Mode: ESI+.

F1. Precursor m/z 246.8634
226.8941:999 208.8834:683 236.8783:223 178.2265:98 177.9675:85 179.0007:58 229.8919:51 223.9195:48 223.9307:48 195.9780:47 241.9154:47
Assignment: Reads as inorganic or metal-containing ion. Confidence 0.80. Collision energy 20.

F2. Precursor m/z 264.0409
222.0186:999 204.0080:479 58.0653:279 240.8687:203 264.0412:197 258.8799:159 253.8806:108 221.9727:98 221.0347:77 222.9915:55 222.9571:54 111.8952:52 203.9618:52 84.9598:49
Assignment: Reads as iron adduct ion (FeC7H16N2O5+). Confidence 0.53. Collision energy 15.

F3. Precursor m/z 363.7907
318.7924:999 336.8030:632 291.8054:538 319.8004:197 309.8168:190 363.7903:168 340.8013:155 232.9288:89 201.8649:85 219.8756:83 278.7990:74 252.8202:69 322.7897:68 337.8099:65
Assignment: Reads as inorganic or metal-containing ion. Confidence 0.80. Collision energy 20.

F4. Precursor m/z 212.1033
212.1031:999[C9H14N3O3+ (precursor)] 194.0927:200[C9H12N3O2+] 188.9842:62 160.9894:50 164.0822:33[C8H10N3O+] 195.1230:29 89.0600:26[C4H9O2+] 114.0664:20[C4H8N3O+] 133.0862:18 126.9661:16 170.9730:15 166.0978:10[C8H12N3O+] 189.8853:9 188.8963:9
Assignment: Ion formula probably C9H14N3O3+. Confidence 0.65. Collision energy 20.

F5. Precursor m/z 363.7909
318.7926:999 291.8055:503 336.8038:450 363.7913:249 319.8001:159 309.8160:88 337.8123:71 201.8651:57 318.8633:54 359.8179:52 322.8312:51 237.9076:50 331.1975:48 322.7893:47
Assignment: Reads as inorganic or metal-containing ion. Confidence 0.80. Collision energy 20.

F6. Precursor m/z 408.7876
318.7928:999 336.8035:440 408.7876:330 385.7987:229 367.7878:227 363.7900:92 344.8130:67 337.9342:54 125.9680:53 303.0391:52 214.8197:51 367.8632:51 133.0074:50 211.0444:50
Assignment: Reads as inorganic or metal-containing ion. Confidence 0.80. Collision energy 15.

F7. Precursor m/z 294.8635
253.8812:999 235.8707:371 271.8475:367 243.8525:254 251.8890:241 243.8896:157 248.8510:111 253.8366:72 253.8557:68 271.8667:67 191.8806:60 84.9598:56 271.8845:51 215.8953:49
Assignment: Reads as inorganic or metal-containing ion. Confidence 0.80. Collision energy 25.

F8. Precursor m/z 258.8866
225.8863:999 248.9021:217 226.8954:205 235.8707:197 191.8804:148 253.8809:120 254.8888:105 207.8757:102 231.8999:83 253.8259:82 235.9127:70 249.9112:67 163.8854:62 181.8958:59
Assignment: Reads as inorganic or metal-containing ion. Confidence 0.80. Collision energy 25.

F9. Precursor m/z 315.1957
187.1118:999[C13H15O+] 315.1956:596[C20H27O3+ (precursor)] 244.8860:183 269.1898:158[C19H25O+] 243.9014:114 263.8723:85 309.9011:76 227.1429:64[C16H19O+] 199.1118:64[C14H15O+] 223.9035:57 264.8407:56 251.8993:51 268.8719:45 269.9098:41
Assignment: Likely formula C20H26O3 ([M+H]+, ion C20H27O3+). Likely class: Prenol lipids. Confidence 0.89. Collision energy 25.
Ranked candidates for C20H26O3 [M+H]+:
  CC(C)c1ccc2c(c1)C(=O)CC1C(C)(C(=O)O)CCCC21C (0.33)
  CC(C)c1ccc2c(c1)C(=O)CC1C(C)(OC=O)CCCC21C (0.04)
  none of these (0.63)

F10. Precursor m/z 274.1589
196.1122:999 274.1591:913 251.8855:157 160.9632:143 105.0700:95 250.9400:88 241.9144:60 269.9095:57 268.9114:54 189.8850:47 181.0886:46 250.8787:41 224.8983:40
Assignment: Neutral losses: C6H6 to 196.1122. Formula candidates: C20H20N+ 0.41. Collision energy 20.

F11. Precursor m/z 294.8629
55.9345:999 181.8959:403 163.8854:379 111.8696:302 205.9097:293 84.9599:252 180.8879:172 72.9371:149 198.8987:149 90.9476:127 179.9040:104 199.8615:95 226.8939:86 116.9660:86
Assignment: Reads as inorganic or metal-containing ion. Confidence 0.80. Collision energy 60.

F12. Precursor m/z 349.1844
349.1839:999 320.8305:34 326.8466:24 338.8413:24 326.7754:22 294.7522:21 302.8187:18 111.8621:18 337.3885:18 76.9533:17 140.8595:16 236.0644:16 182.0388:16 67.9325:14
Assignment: Ion formula probably C14H30NaO8+. Another ion of the same compound would help confirm this. Collision energy 15.

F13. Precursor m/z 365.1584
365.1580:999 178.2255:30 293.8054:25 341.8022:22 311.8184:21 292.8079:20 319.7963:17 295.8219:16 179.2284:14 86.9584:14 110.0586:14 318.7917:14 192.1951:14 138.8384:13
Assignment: Ion formula probably C14H30KO8+. Another ion of the same compound would help confirm this. Collision energy 20.

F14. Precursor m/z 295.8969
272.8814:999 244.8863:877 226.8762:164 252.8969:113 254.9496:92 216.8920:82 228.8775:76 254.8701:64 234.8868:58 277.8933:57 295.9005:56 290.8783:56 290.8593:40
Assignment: Reads as inorganic or metal-containing ion. Confidence 0.80. Collision energy 20.

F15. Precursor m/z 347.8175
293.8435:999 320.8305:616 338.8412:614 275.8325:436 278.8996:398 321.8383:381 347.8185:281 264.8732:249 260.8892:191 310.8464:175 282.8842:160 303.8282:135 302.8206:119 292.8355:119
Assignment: Reads as inorganic or metal-containing ion. Confidence 0.80. Collision energy 20.

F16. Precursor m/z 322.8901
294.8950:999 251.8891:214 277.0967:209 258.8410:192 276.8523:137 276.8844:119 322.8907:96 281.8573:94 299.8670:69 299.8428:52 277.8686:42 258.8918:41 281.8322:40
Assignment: Reads as inorganic or metal-containing ion. Confidence 0.80. Collision energy 15.

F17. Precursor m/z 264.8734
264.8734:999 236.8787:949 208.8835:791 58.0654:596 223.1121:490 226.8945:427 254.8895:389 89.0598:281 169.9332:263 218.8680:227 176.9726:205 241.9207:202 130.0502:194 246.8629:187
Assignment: Neutral losses: H2O to 246.8629, CO to 236.8787, CH2O2 to 218.8680. Low-mass fragments fit 58.0654 C3H8N+. Collision energy 20.

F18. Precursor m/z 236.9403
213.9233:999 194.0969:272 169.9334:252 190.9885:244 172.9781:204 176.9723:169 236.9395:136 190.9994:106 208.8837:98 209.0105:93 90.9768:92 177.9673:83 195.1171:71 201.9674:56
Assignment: Reads as inorganic or metal-containing ion. Confidence 0.80. Collision energy 20.

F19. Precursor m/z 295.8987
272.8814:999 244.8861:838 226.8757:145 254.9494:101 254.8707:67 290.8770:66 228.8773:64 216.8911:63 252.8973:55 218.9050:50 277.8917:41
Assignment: Reads as inorganic or metal-containing ion. Confidence 0.80. Collision energy 20.

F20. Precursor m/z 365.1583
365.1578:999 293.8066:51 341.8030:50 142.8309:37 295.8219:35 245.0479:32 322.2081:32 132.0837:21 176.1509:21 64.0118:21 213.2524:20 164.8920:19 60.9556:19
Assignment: Ion formula probably C14H30KO8+. Another ion of the same compound would help confirm this. Collision energy 20.

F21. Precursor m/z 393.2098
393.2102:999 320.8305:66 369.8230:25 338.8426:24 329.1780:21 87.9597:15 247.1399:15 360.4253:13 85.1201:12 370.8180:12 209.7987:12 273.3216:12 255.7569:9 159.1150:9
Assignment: Ion formula C16H34NaO9+; adduct and structure open. Another ion of the same compound would help confirm this. Collision energy 20.

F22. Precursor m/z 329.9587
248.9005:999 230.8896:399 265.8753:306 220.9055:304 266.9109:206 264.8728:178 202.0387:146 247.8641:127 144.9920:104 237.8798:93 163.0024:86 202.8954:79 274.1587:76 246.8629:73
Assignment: Reads as inorganic or metal-containing ion. Confidence 0.80. Collision energy 25.

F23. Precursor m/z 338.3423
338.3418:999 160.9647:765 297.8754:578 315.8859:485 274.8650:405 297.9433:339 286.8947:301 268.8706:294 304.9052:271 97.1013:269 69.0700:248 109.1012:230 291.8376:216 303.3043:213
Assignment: Ion formula probably C22H44NO+. The call may need more than this one scan. Collision energy 25.

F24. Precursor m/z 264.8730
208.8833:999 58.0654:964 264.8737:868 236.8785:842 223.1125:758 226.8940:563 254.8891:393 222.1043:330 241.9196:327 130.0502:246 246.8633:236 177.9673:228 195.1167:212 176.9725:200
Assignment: Neutral losses: H2O to 246.8633, CO to 236.8785. Low-mass fragments fit 58.0654 C3H8N+. Collision energy 20.

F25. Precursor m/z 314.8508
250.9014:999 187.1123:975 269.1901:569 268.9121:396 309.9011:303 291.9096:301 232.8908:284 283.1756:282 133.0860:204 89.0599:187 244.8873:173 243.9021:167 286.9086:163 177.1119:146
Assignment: Reads as inorganic or metal-containing ion. A better scan would help confirm this. Confidence 0.78. Collision energy 20.

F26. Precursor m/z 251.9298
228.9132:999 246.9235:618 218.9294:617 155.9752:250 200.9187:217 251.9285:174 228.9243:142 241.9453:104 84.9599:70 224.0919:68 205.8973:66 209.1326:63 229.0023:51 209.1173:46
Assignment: Reads as inorganic or metal-containing ion. Confidence 0.80. Collision energy 25.

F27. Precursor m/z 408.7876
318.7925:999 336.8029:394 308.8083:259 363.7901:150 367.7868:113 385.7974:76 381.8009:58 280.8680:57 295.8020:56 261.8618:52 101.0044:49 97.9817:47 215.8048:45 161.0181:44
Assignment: Reads as inorganic or metal-containing ion. Confidence 0.80. Collision energy 20.

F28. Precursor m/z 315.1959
187.1121:999[C13H15O+] 315.1959:698[C20H27O3+ (precursor)] 269.9099:412 241.9148:235 269.1904:198[C19H25O+] 250.9392:178 244.8864:166 268.9124:161 243.9025:87 309.9020:77 227.1436:75[C16H19O+] 282.8520:66 287.9210:63 84.9599:60
Assignment: Tentatively CC(C)c1ccc2c(c1)C(=O)CC1C(C)(C(=O)O)CCCC21C or a related isomer (C20H26O3, [M+H]+). Likely class: Prenol lipids. Confidence 0.64. Collision energy 25.
Ranked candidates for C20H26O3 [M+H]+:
  CC(C)c1ccc2c(c1)C(=O)CC1C(C)(C(=O)O)CCCC21C (0.27)
  C=CCOc1ccc2c(c1)C1(C)CCCC(C)(C(=O)O)C1CC2 (0.06)
  CC(C)c1ccc2c(c1)C(=O)CC1C(C)(OC=O)CCCC21C (0.04)
  CC(C)c1c(O)ccc2c1C=CC1C(C)(C(=O)O)CCCC21C (0.04)
  none of these (0.59)

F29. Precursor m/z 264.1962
58.0653:999[C3H8N+] 264.1957:602[C16H26NO2+ (precursor)] 222.0186:335 204.0080:127 240.8684:118 258.8807:79 241.9191:71 253.8808:69 259.8802:50 246.8621:46 84.9597:45 235.8694:43 221.9716:41
Assignment: Likely formula C16H25NO2 ([M+H]+, ion C16H26NO2+). Confidence 0.72. Collision energy 15.
Ranked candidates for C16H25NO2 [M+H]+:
  Tramadol, COc1cccc(C2(O)CCCCC2CN(C)C)c1 (0.35)
  CC1CCCC(CN(C)C)C1(O)c1cccc(O)c1 (0.09)
  Desvenlafaxine, CN(C)CC(c1ccc(O)cc1)C1(O)CCCCC1 (0.09)
  CC1CCC(CN(C)C)C(O)(c2cccc(O)c2)C1 (0.03)
  none of these (0.44)

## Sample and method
Organism listed for the study: Homo sapiens
Title: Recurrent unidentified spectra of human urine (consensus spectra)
